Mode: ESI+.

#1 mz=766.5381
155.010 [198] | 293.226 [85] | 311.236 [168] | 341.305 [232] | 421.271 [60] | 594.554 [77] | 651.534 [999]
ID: Ion formula probably C43H77NO8P+. Likely class: Glycerophospholipids. Confidence 0.89. Retention 14.5 min.
Annotated peaks: 155.010 = C3H8O5P+; 293.226 = C22H29+; 311.236 = C22H31O+; 341.305 = C21H41O3+; 421.271 = C21H42O6P+; 651.534 = C39H74NO4P+•

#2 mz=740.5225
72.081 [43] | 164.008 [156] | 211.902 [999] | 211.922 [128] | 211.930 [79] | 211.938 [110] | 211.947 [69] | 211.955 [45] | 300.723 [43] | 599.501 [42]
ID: Ion formula probably C39H76NNaO8P+. A better scan would help confirm this. Much of the strong signal is not assigned to this ion. Retention 14.5 min.

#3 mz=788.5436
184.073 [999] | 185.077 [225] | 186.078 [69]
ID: Probably PS 36:2, C42H78NO10P, as [M+H]+. Confidence 0.84. Retention 14.5 min.
Annotated peaks: 184.073 = C5H15NO4P+

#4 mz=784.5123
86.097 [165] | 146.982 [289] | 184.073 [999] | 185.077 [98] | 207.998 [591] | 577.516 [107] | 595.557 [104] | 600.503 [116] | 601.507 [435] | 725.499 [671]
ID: A weak lead: PS 36:4, C42H74NO10P, [M+H]+. Confidence 0.58. Retention 14.5 min.
Annotated peaks: 86.097 = C5H12N+; 184.073 = C5H15NO4P+; 601.507 = C38H67NO4+•; 725.499 = C40H72NO8P+•

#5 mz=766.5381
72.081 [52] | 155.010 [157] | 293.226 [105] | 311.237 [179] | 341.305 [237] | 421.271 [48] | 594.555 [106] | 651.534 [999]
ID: Ion formula probably C43H77NO8P+. Likely class: Glycerophospholipids. Confidence 0.89. Retention 14.5 min.
Annotated peaks: 155.010 = C3H8O5P+; 293.226 = C22H29+; 311.237 = C22H31O+; 341.305 = C21H41O3+; 421.271 = C21H42O6P+; 651.534 = C39H74NO4P+•

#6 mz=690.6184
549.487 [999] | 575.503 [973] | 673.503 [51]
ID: Likely inorganic or metal-containing ion. A better scan would help confirm this. Confidence 0.78. Retention 14.5 min.

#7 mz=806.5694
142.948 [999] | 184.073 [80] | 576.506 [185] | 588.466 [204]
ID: Composition C46H81NO8P+; not identified further. Much of the strong signal is not assigned to this ion. Retention 14.5 min.

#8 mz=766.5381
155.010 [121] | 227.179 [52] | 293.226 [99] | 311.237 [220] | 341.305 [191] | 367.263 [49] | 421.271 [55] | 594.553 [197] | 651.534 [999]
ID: Ion formula probably C43H77NO8P+. Confidence 0.89. Retention 14.5 min.
Annotated peaks: 155.010 = C3H8O5P+; 227.179 = C17H23+; 293.226 = C22H29+; 311.237 = C22H31O+; 341.305 = C21H41O3+; 367.263 = C25H35O2+; 421.271 = C21H42O6P+; 651.534 = C39H74NO4P+•

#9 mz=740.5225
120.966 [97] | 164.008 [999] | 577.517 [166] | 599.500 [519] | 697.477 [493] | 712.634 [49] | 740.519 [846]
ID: Likely formula C39H76NO8P ([M+Na]+, ion C39H76NNaO8P+). Likely class: Glycerophospholipids. A better scan would help confirm this. Confidence 0.76. Retention 14.6 min.
Annotated peaks: 164.008 = C2H8NNaO4P+; 577.517 = C35H70NaO4+; 599.500 = C37H68NaO4+; 697.477 = C37H71NaO8P+; 740.519 = C39H76NNaO8P+ precursor

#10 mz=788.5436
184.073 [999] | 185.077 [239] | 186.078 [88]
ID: Probably PS 36:2, C42H78NO10P, as [M+H]+. Confidence 0.84. Retention 14.6 min.
Annotated peaks: 184.073 = C5H15NO4P+

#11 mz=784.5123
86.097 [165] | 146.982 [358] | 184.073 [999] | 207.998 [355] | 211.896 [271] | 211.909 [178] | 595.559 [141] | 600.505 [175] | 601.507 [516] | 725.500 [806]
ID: A weak lead: PS 36:4, C42H74NO10P, [M+H]+. Confidence 0.57. Retention 14.6 min.
Annotated peaks: 86.097 = C5H12N+; 184.073 = C5H15NO4P+; 601.507 = C38H67NO4+•; 725.500 = C40H72NO8P+•

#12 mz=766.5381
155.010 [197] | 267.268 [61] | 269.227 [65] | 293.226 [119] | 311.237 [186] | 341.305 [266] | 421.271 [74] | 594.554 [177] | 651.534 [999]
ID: Ion formula probably C43H77NO8P+. Likely class: Glycerophospholipids. Confidence 0.89. Retention 14.6 min.
Annotated peaks: 155.010 = C3H8O5P+; 267.268 = C18H35O+; 269.227 = C20H29+; 293.226 = C22H29+; 311.237 = C22H31O+; 341.305 = C21H41O3+; 421.271 = C21H42O6P+; 651.534 = C39H74NO4P+•

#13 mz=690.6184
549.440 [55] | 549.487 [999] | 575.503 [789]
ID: Likely inorganic or metal-containing ion. A better scan would help confirm this. Confidence 0.78. Retention 14.6 min.

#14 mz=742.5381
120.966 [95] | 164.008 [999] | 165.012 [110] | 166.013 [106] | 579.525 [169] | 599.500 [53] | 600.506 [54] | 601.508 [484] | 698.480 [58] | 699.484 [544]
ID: Ion formula probably C41H77NO8P+. The call may need more than this one scan. Retention 14.6 min.

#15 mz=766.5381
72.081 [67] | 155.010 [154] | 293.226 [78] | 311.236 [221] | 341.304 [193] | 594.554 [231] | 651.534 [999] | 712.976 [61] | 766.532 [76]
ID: Ion formula probably C43H77NO8P+. Likely class: Glycerophospholipids. Confidence 0.89. Retention 14.6 min.
Annotated peaks: 155.010 = C3H8O5P+; 293.226 = C22H29+; 311.236 = C22H31O+; 341.304 = C21H41O3+; 651.534 = C39H74NO4P+•; 766.532 = C43H77NO8P+ precursor

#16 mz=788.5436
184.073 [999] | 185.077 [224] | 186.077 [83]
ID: Probably PS 36:2, C42H78NO10P, as [M+H]+. Confidence 0.84. Retention 14.6 min.
Annotated peaks: 184.073 = C5H15NO4P+

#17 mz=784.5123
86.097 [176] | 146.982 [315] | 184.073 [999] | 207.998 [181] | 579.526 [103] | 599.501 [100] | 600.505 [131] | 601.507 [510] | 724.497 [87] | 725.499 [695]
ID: A weak lead: PS 36:4, C42H74NO10P, [M+H]+. Confidence 0.58. Retention 14.6 min.
Annotated peaks: 86.097 = C5H12N+; 184.073 = C5H15NO4P+; 601.507 = C38H67NO4+•; 725.499 = C40H72NO8P+•

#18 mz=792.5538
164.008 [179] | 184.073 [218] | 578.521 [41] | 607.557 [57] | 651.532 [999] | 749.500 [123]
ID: Ion formula probably C43H80NNaO8P+. Likely class: Glycerophospholipids. Confidence 0.82. Retention 14.6 min.
Annotated peaks: 164.008 = C2H8NNaO4P+; 651.532 = C41H72NaO4+

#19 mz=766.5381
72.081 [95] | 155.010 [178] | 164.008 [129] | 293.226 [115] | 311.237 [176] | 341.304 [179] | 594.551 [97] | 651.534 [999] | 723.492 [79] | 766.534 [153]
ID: Ion formula probably C43H77NO8P+. Retention 14.6 min.

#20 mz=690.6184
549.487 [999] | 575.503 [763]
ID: Likely inorganic or metal-containing ion. A better scan would help confirm this. Confidence 0.78. Retention 14.7 min.

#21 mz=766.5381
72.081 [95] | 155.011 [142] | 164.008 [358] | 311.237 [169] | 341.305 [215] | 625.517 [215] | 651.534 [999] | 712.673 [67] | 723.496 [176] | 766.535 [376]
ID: A weak lead: PE 38:5, C43H76NO8P, [M+H]+. Confidence 0.58. Retention 14.7 min.
Annotated peaks: 72.081 = C4H10N+; 155.011 = C3H8O5P+; 311.237 = C22H31O+; 341.305 = C21H41O3+; 651.534 = C39H74NO4P+•; 723.496 = C41H72O8P+; 766.535 = C43H77NO8P+ precursor

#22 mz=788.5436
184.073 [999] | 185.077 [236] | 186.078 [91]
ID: Probably PS 36:2, C42H78NO10P, as [M+H]+. Confidence 0.84. Retention 14.7 min.
Annotated peaks: 184.073 = C5H15NO4P+

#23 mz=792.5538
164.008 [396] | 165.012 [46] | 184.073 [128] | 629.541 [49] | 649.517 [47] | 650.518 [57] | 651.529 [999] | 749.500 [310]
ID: Ion formula probably C43H80NNaO8P+. Retention 14.7 min.

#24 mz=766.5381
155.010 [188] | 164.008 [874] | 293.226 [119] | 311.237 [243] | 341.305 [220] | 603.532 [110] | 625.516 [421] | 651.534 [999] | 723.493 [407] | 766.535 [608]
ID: A weak lead: PE 38:5, C43H76NO8P, [M+H]+. Retention 14.7 min.

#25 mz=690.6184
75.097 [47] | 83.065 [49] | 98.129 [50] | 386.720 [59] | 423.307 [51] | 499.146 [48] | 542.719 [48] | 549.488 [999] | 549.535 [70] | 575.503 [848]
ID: Likely inorganic or metal-containing ion. A better scan would help confirm this. Confidence 0.78. Retention 14.7 min.

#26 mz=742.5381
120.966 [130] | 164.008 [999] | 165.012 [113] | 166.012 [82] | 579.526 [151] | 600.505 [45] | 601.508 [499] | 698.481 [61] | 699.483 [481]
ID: Ion formula probably C41H77NO8P+. The call may need more than this one scan. Retention 14.7 min.

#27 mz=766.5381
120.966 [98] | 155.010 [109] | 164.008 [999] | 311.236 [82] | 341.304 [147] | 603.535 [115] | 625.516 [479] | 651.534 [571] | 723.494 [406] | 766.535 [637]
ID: Ion formula probably C43H77NO8P+. Retention 14.7 min.

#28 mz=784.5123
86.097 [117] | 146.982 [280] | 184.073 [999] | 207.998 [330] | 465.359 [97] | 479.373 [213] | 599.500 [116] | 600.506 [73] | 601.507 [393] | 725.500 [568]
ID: A weak lead: PS 36:4, C42H74NO10P, [M+H]+. Confidence 0.57. Retention 14.8 min.
Annotated peaks: 86.097 = C5H12N+; 184.073 = C5H15NO4P+; 465.359 = C28H49O5+; 479.373 = C29H51O5+; 601.507 = C38H67NO4+•; 725.500 = C40H72NO8P+•

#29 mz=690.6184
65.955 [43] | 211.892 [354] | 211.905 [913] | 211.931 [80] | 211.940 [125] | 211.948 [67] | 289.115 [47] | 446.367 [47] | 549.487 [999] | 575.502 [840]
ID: Likely inorganic or metal-containing ion. Confidence 0.80. Retention 14.8 min.

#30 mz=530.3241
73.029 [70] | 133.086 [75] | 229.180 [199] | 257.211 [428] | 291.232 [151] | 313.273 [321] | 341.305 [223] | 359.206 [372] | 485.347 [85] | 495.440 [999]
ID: Small ions: 133.086 C6H13O3+, 73.029 C3H5O2+. Retention 14.8 min.

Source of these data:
Organism: Saccharomyces cerevisiae
Instrument: Q Exactive
Method: LC-MS PRM, Q Exactive HF, C18 reverse phase
Material: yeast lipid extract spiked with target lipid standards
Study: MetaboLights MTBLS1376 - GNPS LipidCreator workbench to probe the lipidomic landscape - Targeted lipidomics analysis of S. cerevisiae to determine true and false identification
Tags: GNPS Metabolomics MetaboLights
